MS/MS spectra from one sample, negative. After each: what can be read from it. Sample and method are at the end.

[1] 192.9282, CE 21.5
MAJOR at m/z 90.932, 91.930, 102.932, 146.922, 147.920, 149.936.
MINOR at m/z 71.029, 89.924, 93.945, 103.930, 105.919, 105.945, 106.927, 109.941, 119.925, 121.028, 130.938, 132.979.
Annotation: Likely inorganic or metal-containing ion. The spectrum may be mixed. Retention 68 s.

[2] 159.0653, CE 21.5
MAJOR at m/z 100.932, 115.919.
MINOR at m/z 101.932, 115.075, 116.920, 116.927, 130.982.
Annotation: Likely inorganic or metal-containing ion. The spectrum may be mixed. Retention 68 s.

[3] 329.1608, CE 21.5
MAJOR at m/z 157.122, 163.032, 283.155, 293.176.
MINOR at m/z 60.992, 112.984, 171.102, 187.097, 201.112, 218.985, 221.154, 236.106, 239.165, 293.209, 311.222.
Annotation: Best ion formula, uncertain: C16H25O7-. The spectrum may be mixed. Retention 69 s.

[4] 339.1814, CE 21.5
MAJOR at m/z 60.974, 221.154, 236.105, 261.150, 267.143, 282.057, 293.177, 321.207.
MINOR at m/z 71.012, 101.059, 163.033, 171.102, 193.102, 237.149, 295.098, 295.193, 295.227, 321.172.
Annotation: Ion formula C18H27O6-; adduct and structure open. Retention 69 s.

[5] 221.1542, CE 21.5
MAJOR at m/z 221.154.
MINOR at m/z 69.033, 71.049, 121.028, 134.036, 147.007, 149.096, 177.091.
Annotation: Best ion formula, uncertain: C14H21O2-. A better scan would help confirm this. The spectrum may be mixed. Retention 69 s.

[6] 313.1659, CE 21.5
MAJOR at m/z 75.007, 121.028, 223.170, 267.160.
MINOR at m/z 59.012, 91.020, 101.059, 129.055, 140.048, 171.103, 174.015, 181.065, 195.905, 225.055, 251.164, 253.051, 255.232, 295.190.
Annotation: Best ion formula, uncertain: C16H25O6-. Retention 69 s.

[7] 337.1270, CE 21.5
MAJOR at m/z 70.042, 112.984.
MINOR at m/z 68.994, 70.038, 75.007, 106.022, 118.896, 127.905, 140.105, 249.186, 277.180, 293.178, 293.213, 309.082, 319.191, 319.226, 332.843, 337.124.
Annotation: Ion formula C15H22NaO7-; adduct and structure open. Another ion of the same compound would help confirm this. Retention 69 s.

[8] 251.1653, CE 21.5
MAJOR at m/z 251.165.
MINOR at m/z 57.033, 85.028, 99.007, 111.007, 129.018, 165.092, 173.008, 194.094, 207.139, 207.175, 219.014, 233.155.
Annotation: Best ion formula, uncertain: C15H23O3-. The spectrum may be mixed. Retention 69 s.

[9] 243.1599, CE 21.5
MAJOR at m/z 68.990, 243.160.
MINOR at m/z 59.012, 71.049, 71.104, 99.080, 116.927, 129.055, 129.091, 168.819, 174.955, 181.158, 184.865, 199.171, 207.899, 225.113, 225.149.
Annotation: Best ion formula, uncertain: C13H23O4-. A better scan would help confirm this. Retention 70 s.

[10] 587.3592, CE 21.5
MAJOR at m/z 221.154 [C14H21O2-], 236.105 [C13H16O4-•], 293.176 [C17H25O4-].
MINOR at m/z 71.012, 220.146.
Annotation: Best ion formula, uncertain: C34H51O8-. Retention 70 s.

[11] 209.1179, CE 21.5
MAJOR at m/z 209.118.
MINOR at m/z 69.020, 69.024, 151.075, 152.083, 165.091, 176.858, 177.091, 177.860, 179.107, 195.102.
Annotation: Mass differences fit CH2O to 179.107, CH4O to 177.091. Retention 70 s.

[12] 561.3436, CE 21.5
MAJOR at m/z 221.154 [C14H21O2-], 223.170 [C14H23O2-], 236.105 [C13H16O4-•], 267.161 [C15H23O4-], 293.176 [C17H25O4-].
MINOR at m/z 59.012, 69.950, 71.012, 101.059, 220.148, 265.147, 266.152.
Annotation: Best ion formula, uncertain: C32H49O8-. Retention 70 s.

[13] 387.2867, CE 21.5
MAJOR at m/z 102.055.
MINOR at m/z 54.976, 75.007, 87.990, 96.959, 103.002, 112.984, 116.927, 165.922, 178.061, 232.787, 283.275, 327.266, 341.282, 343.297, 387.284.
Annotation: Best ion formula, uncertain: C20H39N2O5-. Retention 71 s.

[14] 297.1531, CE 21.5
MAJOR at m/z 297.152 [C16H25O3S- precursor].
MINOR at m/z 183.013 [C8H7O3S- loss of C8H18], 235.170 [C15H23O2- loss of CH2OS], 250.153.
Annotation: Likely formula C16H26O3S ([M-H]-, ion C16H25O3S-). A better scan would help confirm this. Retention 72 s.

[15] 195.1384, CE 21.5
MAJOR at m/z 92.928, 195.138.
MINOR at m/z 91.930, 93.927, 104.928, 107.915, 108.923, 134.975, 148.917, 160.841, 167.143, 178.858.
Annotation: Likely inorganic or metal-containing ion. The spectrum may be mixed. Retention 72 s.

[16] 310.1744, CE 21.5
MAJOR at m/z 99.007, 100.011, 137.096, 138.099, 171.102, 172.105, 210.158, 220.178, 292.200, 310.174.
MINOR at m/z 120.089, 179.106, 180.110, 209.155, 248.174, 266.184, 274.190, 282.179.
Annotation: Best ion formula, uncertain: C17H25O5-. The selected precursor is its M+1 isotope peak. Retention 73 s.

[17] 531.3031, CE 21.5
MAJOR at m/z 265.148 [C12H25O4S-].
MINOR at m/z 70.045.
Annotation: Best ion formula, uncertain: C24H51O8S2-. Another ion of the same compound would help confirm this. Retention 73 s.

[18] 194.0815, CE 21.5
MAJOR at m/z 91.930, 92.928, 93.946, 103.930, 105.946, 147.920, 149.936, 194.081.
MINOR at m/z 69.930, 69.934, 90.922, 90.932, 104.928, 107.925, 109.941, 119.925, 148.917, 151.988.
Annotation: Likely inorganic or metal-containing ion. The spectrum may be mixed. Retention 74 s.

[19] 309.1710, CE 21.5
MAJOR at m/z 99.007, 137.096, 155.107 [C9H15O2- loss of C8H10O3], 171.102 [C9H15O3- loss of C8H10O2], 209.154 [C13H21O2- loss of C4H4O3], 291.197, 309.171 [C17H25O5- precursor].
MINOR at m/z 117.018, 179.107 [C11H15O2- loss of C6H10O3], 193.123 [C12H17O2- loss of C5H8O3], 201.113 [C10H17O4- loss of C7H8O], 209.120, 219.175 [C15H23O- loss of C2H2O4], 247.206, 265.182 [C16H25O3- loss of CO2], 265.217, 273.187, 281.176 [C16H25O4- loss of CO].
Annotation: Likely formula C17H26O5 ([M-H]-, ion C17H25O5-). A better scan would help confirm this. The spectrum may be mixed. Retention 75 s.

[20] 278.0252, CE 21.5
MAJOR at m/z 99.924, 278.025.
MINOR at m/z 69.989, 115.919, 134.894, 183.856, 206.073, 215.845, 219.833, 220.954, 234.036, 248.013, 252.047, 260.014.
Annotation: Likely inorganic or metal-containing ion. Retention 75 s.

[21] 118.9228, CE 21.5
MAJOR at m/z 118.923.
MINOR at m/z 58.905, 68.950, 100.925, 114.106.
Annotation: Likely inorganic or metal-containing ion. The spectrum may be mixed. Retention 75 s.

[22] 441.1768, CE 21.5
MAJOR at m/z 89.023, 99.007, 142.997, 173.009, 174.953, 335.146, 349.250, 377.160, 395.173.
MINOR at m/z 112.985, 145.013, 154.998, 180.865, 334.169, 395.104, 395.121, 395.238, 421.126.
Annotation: Best ion formula, uncertain: C21H29O10-. Retention 76 s.

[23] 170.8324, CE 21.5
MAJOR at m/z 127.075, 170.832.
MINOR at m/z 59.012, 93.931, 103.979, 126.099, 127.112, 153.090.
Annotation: Likely inorganic or metal-containing ion. A better scan would help confirm this. The spectrum may be mixed. Retention 76 s.

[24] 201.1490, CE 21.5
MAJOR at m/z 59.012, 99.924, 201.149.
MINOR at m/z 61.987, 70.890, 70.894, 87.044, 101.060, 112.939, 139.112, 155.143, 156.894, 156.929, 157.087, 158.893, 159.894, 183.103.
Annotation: Best ion formula, uncertain: C11H21O3-. The spectrum may be mixed. Retention 76 s.

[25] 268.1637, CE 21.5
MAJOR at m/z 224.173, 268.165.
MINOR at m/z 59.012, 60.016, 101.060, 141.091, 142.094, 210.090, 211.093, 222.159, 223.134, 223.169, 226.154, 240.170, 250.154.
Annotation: Ion formula C15H23O4-; adduct and structure open. The selected precursor is its M+1 isotope peak. Retention 77 s.

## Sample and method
Organism or sample type: Solanum lycopersicum
Acquired on: Thermo Q Exactive Plus Orbitrap
Extract: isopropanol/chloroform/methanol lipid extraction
Method: C30 reversed phase, negative mode
Treatment: hypoxia (48 h waterlogging)
Material: roots
Strain: Moneymaker
Project: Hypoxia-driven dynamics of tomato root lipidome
